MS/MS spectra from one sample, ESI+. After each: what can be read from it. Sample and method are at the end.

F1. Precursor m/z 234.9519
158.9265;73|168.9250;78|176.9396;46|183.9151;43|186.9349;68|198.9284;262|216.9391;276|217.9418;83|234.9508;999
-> Likely inorganic or metal-containing ion. Estimated probability 0.80. Eluted at 2.6 min.

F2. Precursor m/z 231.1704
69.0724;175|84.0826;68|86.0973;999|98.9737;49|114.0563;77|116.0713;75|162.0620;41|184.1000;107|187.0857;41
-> Ion C11H23N2O3+, likely [M+H]+ of C11H22N2O3; structure open. Class: Carboxylic acids and derivatives. This scan alone may not settle the call. Estimated probability 0.87. Eluted at 3.0 min.
Peaks: 116.0713 C5H10NO2+; 86.0973 C5H12N+

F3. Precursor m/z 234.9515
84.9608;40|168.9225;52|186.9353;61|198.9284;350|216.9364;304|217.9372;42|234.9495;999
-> Likely inorganic or metal-containing ion. Estimated probability 0.80. Eluted at 2.1 min.

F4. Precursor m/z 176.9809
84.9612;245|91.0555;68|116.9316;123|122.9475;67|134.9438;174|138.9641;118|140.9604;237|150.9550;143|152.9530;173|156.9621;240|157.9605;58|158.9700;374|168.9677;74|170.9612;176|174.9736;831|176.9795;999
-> Likely inorganic or metal-containing ion. Estimated probability 0.80. Eluted at 2.5 min.

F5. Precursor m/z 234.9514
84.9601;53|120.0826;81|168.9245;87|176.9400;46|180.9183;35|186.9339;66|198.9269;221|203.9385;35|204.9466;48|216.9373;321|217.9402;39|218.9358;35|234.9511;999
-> Likely inorganic or metal-containing ion. Estimated probability 0.80. Eluted at 2.3 min.

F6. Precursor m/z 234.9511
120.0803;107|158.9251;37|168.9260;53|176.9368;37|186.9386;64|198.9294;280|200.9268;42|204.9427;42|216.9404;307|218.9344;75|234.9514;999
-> Likely inorganic or metal-containing ion. Estimated probability 0.80. Eluted at 2.6 min.

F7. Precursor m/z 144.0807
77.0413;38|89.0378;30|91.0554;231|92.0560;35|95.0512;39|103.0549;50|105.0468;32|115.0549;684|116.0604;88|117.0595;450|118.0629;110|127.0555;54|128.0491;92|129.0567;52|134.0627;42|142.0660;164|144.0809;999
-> Ion formula C10H10N+; adduct and structure open. This scan alone may not settle the call. Eluted at 3.1 min.

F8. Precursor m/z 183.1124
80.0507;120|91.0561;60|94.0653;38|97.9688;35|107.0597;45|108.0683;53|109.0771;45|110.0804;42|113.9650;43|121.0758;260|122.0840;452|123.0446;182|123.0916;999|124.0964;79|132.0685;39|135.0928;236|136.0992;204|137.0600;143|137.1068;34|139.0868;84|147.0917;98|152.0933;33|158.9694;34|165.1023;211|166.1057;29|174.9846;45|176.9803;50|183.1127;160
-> Ion C9H15N2O2+, likely [M+H]+ of C9H14N2O2; structure open. Class: Diazines. Estimated probability 0.89. Eluted at 3.2 min.
Possible structures for C9H14N2O2 [M+H]+ (probability): Cc1cnc(C)c(CC(O)CO)n1 (in silico) 0.06; Cc1cnc(CC(O)CO)c(C)n1 (in silico) 0.04; 3-(5,6-dimethylpyrazin-2-yl)propane-1,2-diol, Cc1ncc(CC(O)CO)nc1C (in silico) 0.04; something else 0.86
Peaks: 183.1127 precursor; 165.1023 C9H13N2O+; 147.0917 C9H11N2+; 139.0868 C7H11N2O+; 137.0600 C8H9O2+; 136.0992 C8H12N2+•; 135.0928 C8H11N2+; 123.0916 C7H11N2+; 123.0446 C7H7O2+; 122.0840 C7H10N2+•; 121.0758 C7H9N2+; 109.0771 C6H9N2+; 107.0597 C6H7N2+

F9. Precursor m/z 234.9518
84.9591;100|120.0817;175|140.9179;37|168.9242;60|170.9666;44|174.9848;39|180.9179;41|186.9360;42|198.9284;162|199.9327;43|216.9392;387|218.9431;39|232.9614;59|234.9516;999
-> Likely inorganic or metal-containing ion. Estimated probability 0.80. Eluted at 2.4 min.

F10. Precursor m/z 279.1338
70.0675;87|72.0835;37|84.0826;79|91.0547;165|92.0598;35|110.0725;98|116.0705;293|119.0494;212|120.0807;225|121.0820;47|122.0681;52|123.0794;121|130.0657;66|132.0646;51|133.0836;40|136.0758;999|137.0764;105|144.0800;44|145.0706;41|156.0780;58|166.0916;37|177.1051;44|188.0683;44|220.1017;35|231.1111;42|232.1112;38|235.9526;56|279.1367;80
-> Tentatively tyrosyl-proline, NC(Cc1ccc(O)cc1)C(=O)N1CCCC1C(=O)O or a related isomer (C14H18N2O4, [M+H]+). Class: Carboxylic acids and derivatives. Estimated probability 0.63. Eluted at 3.1 min.
Possible structures for C14H18N2O4 [M+H]+ (probability): tyrosyl-proline, NC(Cc1ccc(O)cc1)C(=O)N1CCCC1C(=O)O 0.63; NC(Cc1ccccc1)C(=O)N1CC(O)CC1C(=O)O 0.04; something else 0.33
Peaks: 279.1367 precursor; 144.0800 C10H10N+; 136.0758 C8H10NO+; 130.0657 C9H8N+; 120.0807 C8H10N+; 119.0494 C8H7O+; 116.0705 C5H10NO2+; 91.0547 C7H7+

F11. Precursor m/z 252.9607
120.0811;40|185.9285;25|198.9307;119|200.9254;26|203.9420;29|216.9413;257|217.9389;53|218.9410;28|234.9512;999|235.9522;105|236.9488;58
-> Likely inorganic or metal-containing ion. Estimated probability 0.80. Eluted at 2.6 min.

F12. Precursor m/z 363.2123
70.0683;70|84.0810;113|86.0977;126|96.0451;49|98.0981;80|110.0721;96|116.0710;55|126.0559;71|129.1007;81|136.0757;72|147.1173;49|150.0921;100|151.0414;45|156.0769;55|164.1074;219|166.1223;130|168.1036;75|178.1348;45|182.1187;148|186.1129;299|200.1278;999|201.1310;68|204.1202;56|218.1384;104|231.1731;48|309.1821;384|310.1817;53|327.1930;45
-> Ion formula probably C16H31N2O7+. This scan alone may not settle the call. Estimated probability 0.69. Eluted at 3.3 min.
Possible structures for C16H30N2O7 [M+H]+ (probability): CC(C)C(NC(=O)C(NCC1(O)OCCC(O)C1O)C(C)C)C(=O)O (in silico) 0.11; something else 0.89
Peaks: 327.1930 C16H27N2O5+; 309.1821 C16H25N2O4+; 218.1384 C10H20NO4+; 200.1278 C10H18NO3+; 186.1129 C9H16NO3+; 182.1187 C10H16NO2+; 166.1223 C10H16NO+; 164.1074 C10H14NO+; 150.0921 C9H12NO+; 147.1173 C11H15+; 136.0757 C8H10NO+; 126.0559 C6H8NO2+; 116.0710 C5H10NO2+; 96.0451 C5H6NO+; 84.0810 C5H10N+

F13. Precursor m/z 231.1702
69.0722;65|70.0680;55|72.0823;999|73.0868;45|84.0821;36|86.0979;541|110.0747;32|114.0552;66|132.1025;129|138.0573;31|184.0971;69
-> Ion formula C11H23N2O3+; adduct and structure open. This scan alone may not settle the call. Much of the strong signal is not assigned to this ion. Eluted at 3.0 min.

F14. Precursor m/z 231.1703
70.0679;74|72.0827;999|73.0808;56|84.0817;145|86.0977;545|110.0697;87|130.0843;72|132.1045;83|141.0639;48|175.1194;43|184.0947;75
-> Ion formula C11H23N2O3+; adduct and structure open. This scan alone may not settle the call. Much of the strong signal is not assigned to this ion. Eluted at 3.1 min.

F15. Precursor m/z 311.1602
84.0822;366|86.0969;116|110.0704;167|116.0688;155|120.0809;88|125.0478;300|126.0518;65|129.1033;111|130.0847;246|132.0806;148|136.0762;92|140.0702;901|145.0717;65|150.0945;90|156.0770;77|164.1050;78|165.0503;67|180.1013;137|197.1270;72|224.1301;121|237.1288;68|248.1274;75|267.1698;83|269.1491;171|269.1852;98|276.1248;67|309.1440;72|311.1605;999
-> Ion formula probably C15H23N2O5+. Estimated probability 0.52. Eluted at 3.3 min.
Peaks: 311.1605 precursor; 269.1491 C13H21N2O4+; 267.1698 C14H23N2O3+; 248.1274 C14H18NO3+; 180.1013 C10H14NO2+; 165.0503 C4H9N2O5+; 140.0702 C7H10NO2+; 136.0762 C8H10NO+; 132.0806 C9H10N+; 129.1033 C6H13N2O+; 125.0478 C6H7NO2+•; 120.0809 C8H10N+; 86.0969 C5H12N+

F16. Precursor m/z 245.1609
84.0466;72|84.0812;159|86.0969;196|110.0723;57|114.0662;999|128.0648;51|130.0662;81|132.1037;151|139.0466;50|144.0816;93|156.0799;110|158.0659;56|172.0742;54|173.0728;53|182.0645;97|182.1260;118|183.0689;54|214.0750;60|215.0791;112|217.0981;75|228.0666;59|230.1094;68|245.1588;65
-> Ion C10H21N4O3+, likely [M+H]+ of C10H20N4O3; structure open. Class: Carboxylic acids and derivatives. This scan alone may not settle the call. Estimated probability 0.92. Eluted at 3.2 min.
Possible structures for C10H20N4O3 [M+H]+ (probability): CCC(C)C(NC(=O)CN(C)C(=N)N)C(=O)O 0.10; CC(C)CC(NC(=O)CN(C)C(=N)N)C(=O)O 0.09; something else 0.81
Peaks: 245.1588 precursor; 130.0662 C9H8N+; 114.0662 C4H8N3O+; 110.0723 C5H8N3+; 86.0969 C5H12N+; 84.0812 C5H10N+

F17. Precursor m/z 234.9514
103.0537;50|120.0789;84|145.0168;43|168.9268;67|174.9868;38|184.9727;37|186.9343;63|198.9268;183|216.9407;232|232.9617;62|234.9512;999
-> Likely inorganic or metal-containing ion. Estimated probability 0.80. Eluted at 2.4 min.

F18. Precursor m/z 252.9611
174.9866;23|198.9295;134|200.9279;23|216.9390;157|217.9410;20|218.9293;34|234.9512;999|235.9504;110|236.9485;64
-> Likely inorganic or metal-containing ion. Estimated probability 0.80. Eluted at 2.1 min.

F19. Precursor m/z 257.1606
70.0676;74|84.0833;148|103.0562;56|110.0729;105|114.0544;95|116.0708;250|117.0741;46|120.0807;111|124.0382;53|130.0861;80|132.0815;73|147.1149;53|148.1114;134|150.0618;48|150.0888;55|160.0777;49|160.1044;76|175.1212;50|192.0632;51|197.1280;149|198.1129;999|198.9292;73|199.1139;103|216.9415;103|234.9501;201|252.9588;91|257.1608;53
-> Low-mass fragments fit 130.0861 C6H12NO2+, 120.0807 C8H10N+, 116.0708 C5H10NO2+. Eluted at 3.1 min.

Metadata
Organism: Mus musculus
Instrument: maXis
Preparation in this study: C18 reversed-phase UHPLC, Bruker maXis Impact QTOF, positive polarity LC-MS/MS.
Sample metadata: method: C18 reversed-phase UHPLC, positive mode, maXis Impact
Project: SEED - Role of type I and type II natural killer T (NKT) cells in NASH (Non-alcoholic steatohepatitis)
